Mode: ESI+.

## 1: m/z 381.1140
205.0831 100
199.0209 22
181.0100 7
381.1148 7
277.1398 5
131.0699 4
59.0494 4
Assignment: Likely formula C16H22O9 ([M+Na]+, ion C16H22NaO9+). Confidence 0.78. Retention time: 766 s.

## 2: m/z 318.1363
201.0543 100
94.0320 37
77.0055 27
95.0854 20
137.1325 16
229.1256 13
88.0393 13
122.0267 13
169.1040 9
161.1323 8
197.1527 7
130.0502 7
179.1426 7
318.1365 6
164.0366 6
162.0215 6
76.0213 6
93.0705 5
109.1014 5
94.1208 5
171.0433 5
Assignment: Formula candidates: C14H24NO5S+ (76% of fragment height). Small ions: 137.1325 C10H17+, 95.0854 C7H11+, 88.0393 C3H6NO2+. Retention time: 770 s.

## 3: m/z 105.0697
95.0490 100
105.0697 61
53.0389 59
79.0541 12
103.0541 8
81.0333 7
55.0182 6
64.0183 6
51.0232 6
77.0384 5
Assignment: Fragments: 79.0541 C6H7+, 77.0384 C6H5+, 53.0389 C4H5+, 51.0232 C4H3+. Composition C8H9+; not identified further. Retention time: 771 s.

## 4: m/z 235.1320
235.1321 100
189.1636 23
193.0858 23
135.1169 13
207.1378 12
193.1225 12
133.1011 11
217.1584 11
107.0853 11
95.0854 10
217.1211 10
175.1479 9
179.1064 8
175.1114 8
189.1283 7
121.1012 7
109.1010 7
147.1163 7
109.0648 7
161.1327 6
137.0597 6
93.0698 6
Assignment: Fragments: 207.1378 C13H19O2+, 193.1225 C12H17O2+, 193.0858 C11H13O3+, 135.1169 C10H15+, 133.1011 C10H13+, 107.0853 C8H11+. Composition C14H19O3+; not identified further. Confidence 0.97. Retention time: 771 s.

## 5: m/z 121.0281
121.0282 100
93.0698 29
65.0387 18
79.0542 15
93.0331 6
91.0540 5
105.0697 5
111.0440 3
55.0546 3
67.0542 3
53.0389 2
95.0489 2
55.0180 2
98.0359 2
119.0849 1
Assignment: Composition C7H5O2+; not identified further. Retention time: 772 s.

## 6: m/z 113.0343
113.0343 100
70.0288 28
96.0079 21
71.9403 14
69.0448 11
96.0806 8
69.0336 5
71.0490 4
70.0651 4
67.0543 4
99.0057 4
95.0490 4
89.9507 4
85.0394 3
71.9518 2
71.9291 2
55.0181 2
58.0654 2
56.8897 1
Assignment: Tentatively Uracil, O=c1cc[nH]c(=O)[nH]1 (C4H4N2O2, [M+H]+). Confidence 0.63. Retention time: 773 s.
Structure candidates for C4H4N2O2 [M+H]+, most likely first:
- Uracil, O=c1cc[nH]c(=O)[nH]1 63%
- none of these 37%

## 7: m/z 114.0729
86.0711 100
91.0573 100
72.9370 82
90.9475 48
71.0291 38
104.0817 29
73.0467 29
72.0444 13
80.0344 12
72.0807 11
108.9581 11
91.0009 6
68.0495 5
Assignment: No confident match or formula. Retention time: 774 s.

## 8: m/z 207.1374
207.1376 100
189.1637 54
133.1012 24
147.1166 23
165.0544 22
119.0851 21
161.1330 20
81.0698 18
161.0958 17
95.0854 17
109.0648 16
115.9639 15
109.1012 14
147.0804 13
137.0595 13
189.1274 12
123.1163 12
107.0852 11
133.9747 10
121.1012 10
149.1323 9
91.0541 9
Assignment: Composition C13H19O2+; not identified further. Confidence 0.99. Retention time: 774 s.

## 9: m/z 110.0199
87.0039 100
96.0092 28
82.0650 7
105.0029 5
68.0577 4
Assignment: Likely magnesium adduct ion: MgC2H4N3O+. Confidence 0.92. Retention time: 776 s.

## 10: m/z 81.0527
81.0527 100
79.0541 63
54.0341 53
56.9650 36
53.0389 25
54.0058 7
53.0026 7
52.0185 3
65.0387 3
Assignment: Unknown. Retention time: 776 s.

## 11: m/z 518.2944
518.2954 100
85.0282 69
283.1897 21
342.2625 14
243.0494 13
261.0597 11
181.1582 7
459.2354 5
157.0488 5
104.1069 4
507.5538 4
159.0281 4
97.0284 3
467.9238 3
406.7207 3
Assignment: Ion formula probably C25H44NO10+. Confidence 0.65. Retention time: 777 s.

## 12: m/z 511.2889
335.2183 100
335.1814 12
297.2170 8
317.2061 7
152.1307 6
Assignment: Ion formula probably C27H43O9+. This ion alone may not settle the call. Much of the strong signal is not assigned to this ion. Retention time: 778 s.

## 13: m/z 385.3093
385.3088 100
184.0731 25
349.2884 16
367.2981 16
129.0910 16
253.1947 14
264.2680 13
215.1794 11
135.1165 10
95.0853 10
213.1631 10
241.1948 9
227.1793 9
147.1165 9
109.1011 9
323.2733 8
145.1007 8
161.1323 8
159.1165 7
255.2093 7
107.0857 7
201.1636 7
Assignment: Mass differences fit H2O to 367.2981, 2 H2O to 349.2884. Small ions: 135.1165 C10H15+, 129.0910 C7H13O2+, 95.0853 C7H11+. Retention time: 779 s.

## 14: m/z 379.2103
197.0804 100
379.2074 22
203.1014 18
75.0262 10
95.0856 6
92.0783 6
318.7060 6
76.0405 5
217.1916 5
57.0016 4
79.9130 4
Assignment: Ion formula probably C21H31O6+. May be an in-source fragment. Confidence 0.72. Retention time: 780 s.

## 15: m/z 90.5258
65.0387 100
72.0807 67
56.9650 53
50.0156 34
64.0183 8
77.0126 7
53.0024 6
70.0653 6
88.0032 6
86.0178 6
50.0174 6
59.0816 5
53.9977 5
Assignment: Unknown. Retention time: 782 s.

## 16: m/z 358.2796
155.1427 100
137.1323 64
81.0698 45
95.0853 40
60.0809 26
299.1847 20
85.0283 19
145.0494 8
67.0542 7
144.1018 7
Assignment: Small ions: 155.1427 C10H19O+, 137.1323 C10H17+, 81.0698 C6H9+. Retention time: 782 s.

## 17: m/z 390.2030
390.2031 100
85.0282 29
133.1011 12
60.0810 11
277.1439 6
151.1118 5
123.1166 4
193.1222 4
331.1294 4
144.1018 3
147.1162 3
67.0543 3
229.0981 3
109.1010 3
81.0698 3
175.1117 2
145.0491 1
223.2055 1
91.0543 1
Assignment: Formula candidates: C18H33NO6P+ (97% of fragment height). Mass differences fit C3H9N to 331.1294. Small ions: 133.1011 C10H13+, 85.0282 C4H5O2+, 60.0810 C3H10N+. Often a marker: 85.0282 (the acylcarnitine marker); isomers are possible. Retention time: 785 s.

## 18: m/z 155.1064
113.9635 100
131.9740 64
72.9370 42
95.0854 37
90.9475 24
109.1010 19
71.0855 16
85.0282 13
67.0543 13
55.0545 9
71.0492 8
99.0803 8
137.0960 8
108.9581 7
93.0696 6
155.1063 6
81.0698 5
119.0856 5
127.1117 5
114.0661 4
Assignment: Likely formula C9H14O2 ([M+H]+, ion C9H15O2+). Much of the strong signal is not assigned to this ion. Retention time: 785 s.

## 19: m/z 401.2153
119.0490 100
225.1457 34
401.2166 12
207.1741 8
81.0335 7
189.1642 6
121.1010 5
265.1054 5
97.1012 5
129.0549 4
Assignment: Small ions: 121.1010 C9H13+, 81.0335 C5H5O+. Retention time: 787 s.

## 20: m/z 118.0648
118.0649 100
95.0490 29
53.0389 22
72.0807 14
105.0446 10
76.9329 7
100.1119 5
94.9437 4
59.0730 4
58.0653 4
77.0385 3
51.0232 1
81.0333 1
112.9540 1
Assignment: Peaks explained: 77.0385 C6H5+, 53.0389 C4H5+. Composition C8H8N+; not identified further. Retention time: 787 s.

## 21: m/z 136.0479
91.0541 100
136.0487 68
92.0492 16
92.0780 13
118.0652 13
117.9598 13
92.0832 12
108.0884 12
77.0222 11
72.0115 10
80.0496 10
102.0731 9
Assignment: No annotation. Retention time: 788 s.

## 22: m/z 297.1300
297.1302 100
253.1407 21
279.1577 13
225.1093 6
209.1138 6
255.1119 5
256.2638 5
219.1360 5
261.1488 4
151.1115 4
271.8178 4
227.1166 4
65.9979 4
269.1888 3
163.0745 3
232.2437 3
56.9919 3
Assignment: Ion formula probably C13H22NaO6+. Retention time: 789 s.

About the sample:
Species: Homo sapiens
Run details: treatment: nonsmokers; method: LC-MS/MS positive, data-dependent MS2 setting IE2; material: urine
Data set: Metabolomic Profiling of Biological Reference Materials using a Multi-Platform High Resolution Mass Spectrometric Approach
Tags: Metabolomics, Biofluid
Repository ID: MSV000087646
